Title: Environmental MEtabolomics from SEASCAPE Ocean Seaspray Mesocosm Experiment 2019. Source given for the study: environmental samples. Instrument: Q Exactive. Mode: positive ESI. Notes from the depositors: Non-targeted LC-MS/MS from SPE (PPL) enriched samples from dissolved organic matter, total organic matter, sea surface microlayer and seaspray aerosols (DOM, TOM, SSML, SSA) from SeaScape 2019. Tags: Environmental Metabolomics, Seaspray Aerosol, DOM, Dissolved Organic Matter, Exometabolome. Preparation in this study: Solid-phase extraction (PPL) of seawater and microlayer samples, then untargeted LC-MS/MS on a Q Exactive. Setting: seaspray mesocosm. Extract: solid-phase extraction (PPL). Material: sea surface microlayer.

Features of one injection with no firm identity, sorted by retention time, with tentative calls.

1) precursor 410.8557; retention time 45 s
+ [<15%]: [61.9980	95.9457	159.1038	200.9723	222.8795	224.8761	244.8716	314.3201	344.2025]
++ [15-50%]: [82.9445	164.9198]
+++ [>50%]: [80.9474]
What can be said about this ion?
Reads as inorganic or metal-containing ion. Estimated probability 0.80.

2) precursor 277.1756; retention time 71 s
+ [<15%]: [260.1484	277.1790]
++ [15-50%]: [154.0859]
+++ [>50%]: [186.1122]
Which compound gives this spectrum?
Losses from the precursor: C3H9NO2 to 186.1122. Candidate ion formulas, none certain: C12H25N2O5+ (54% of fragment height). The first would be C12H24N2O5 as [M+H]+. Under C12H25N2O5+: assigned ions: 260.1484 C12H22NO5+, 186.1122 C9H16NO3+. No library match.

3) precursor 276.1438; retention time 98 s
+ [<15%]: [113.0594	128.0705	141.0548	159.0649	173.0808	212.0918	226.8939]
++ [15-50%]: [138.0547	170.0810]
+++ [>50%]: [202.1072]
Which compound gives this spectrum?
Ion C12H22NO6+, likely [M+H]+ of C12H21NO6; structure open. Estimated probability 0.77.
Fragment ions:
212.0918 C10H14NO4+ (C2H8O2 lost)
202.1072 C9H16NO4+ (C3H6O2 lost)
173.0808 C8H13O4+
170.0810 C8H12NO3+
159.0649 C7H11O4+
141.0548 C7H9O3+
138.0547 C7H8NO2+
128.0705 C6H10NO2+
113.0594 C6H9O2+
Chance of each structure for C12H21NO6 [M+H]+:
methyl 3-[bis(3-methoxy-3-oxopropyl)amino]propanoate, COC(=O)CCN(CCC(=O)OC)CCC(=O)OC (0.18)
none of these (0.82)

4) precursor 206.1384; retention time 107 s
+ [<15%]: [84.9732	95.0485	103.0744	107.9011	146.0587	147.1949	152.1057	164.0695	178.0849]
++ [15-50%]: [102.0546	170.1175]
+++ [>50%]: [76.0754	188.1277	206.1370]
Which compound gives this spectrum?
[M+H]+ of C9H19NO4, probably Dexpanthenol, CC(C)(CO)C(O)C(=O)NCCCO. Class: Fatty Acyls. Estimated probability 0.82.
Fragment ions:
206.1370 precursor
188.1277 C9H18NO3+ (H2O lost)
170.1175 C9H16NO2+ (2 H2O lost)
152.1057 C9H14NO+ (3 H2O lost)
103.0744 C5H11O2+ (piece *C(O)C(C)(C)CO)
102.0546 C4H8NO2+ (piece *C(=O)NCCCO)
95.0485 C6H7O+
76.0754 C3H10NO+
Chance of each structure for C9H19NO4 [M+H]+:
Dexpanthenol, CC(C)(CO)C(O)C(=O)NCCCO (0.82)
none of these (0.18)

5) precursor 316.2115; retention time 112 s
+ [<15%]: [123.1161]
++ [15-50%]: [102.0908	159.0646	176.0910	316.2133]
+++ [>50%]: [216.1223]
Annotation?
[M+H]+ of C16H29NO5; best candidate, uncertain: COC(=O)CCC(=O)OCCN1C(C)(C)CC(O)CC1(C)C. Estimated probability 0.63.
Fragment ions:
316.2133 precursor
216.1223 C10H18NO4+
176.0910 C7H14NO4+
159.0646 C7H11O4+
123.1161 C9H15+
102.0908 C5H12NO+
Chance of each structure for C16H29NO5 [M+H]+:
COC(=O)CCC(=O)OCCN1C(C)(C)CC(O)CC1(C)C (0.63)
C=C(CC(=O)OC)OOCCN1C(C)(C)CC(O)CC1(C)C (0.06)
COC(=O)CCC(=O)OCCN1C(C)(C)CCC(O)C1(C)C (0.03)
none of these (0.28)

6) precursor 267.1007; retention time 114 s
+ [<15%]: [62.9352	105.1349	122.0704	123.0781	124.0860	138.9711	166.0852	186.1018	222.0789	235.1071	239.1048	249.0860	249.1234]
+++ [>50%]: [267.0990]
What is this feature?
Losses from the precursor: CO to 239.1048, CH3NO to 222.0789. Fragments with one fitting formula: 122.0704 C6H8N3+. Formula: undetermined. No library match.

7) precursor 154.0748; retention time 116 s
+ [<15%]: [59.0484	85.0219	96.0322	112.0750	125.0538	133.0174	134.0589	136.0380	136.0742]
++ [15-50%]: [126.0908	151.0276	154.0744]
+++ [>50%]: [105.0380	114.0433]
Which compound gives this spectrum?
Fragments with one fitting formula: 112.0750 C6H10NO+. Formula: undetermined. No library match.

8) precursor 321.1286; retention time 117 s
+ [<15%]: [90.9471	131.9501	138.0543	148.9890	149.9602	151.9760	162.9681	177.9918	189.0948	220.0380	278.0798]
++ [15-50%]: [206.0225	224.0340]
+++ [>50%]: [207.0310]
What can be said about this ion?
Composition C12H21N2O8+; not identified further. A better scan would help confirm this. Some main peaks are unassigned, so the spectrum may be mixed.

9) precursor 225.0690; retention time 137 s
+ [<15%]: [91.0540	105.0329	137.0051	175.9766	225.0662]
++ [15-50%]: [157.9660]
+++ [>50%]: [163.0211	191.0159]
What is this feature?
Best ion formula, uncertain: C10H13N2O2S+. Some main peaks are unassigned, so the spectrum may be mixed.

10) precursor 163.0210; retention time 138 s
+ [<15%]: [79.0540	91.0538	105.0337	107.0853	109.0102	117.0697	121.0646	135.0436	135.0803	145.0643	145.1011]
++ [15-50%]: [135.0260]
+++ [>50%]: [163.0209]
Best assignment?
Best ion formula, uncertain: C9H7OS+. Estimated probability 0.64.
Fragment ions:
163.0209 precursor
135.0260 C8H7S+ (CO lost)
109.0102 C6H5S+ (C3H2O lost)
105.0337 C7H5O+ (C2H2S lost)
91.0538 C7H7+ (C2OS lost)

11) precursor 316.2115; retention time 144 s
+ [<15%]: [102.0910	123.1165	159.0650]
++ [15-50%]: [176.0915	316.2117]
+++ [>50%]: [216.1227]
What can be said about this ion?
[M+H]+ of C16H29NO5; best candidate, uncertain: COC(=O)CCC(=O)OCCN1C(C)(C)CC(O)CC1(C)C. Estimated probability 0.66.
Fragment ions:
316.2117 precursor
216.1227 C10H18NO4+
176.0915 C7H14NO4+
159.0650 C7H11O4+
123.1165 C9H15+
102.0910 C5H12NO+
Chance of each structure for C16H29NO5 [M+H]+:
COC(=O)CCC(=O)OCCN1C(C)(C)CC(O)CC1(C)C (0.66)
C=C(CC(=O)OC)OOCCN1C(C)(C)CC(O)CC1(C)C (0.06)
COC(=O)CCC(=O)OCCN1C(C)(C)CCC(O)C1(C)C (0.03)
none of these (0.25)

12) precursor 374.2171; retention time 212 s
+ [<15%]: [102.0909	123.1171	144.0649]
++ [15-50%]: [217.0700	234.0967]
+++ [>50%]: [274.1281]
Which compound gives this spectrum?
Best ion formula, uncertain: C18H32NO7+. Estimated probability 0.61.
Fragment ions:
274.1281 C12H20NO6+
234.0967 C9H16NO6+
217.0700 C9H13O6+
144.0649 C6H10NO3+
123.1171 C9H15+
102.0909 C5H12NO+

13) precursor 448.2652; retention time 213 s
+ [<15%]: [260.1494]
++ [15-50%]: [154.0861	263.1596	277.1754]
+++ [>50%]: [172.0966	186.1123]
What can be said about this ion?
Best ion formula, uncertain: C20H38N3O8+. Estimated probability 0.54.
Fragment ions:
277.1754 C12H25N2O5+
263.1596 C11H23N2O5+
260.1494 C12H22NO5+
186.1123 C9H16NO3+
172.0966 C8H14NO3+
154.0861 C8H12NO2+

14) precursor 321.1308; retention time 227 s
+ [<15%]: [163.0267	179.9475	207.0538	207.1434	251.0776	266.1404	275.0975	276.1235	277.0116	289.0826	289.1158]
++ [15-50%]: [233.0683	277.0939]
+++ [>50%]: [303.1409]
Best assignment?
Composition C12H26KO7+; not identified further. This ion alone may not settle the call. Some main peaks are unassigned, so the spectrum may be mixed.

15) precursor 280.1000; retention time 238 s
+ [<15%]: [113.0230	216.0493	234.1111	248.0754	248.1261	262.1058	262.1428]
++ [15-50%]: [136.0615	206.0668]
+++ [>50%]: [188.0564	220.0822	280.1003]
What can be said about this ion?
Fragments with one fitting formula: 136.0615 C5H6N5+, 113.0230 C5H5O3+. Possible markers: 136.0615 (protonated adenine). Formula: undetermined. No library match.
